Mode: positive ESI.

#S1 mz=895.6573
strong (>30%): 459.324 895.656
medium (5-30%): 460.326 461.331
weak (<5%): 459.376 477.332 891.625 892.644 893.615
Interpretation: Ion formula probably C60H88NaO4+. Estimated probability 0.53. Retention time: 5.7 min.

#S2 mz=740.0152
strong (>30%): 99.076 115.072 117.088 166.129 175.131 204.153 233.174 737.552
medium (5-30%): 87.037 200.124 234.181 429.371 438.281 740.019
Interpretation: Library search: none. Formula: undetermined. Retention time: 6.1 min.

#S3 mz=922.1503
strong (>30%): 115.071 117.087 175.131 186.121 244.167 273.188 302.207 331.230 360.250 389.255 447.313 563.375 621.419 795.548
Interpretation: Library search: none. Formula: undetermined. Retention time: 6.9 min.

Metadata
Instrument: maXis
Study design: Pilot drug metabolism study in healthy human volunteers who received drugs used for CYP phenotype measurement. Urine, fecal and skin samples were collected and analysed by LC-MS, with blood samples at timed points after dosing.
Run type: blank
Dataset: DrugMetabolism
Tags: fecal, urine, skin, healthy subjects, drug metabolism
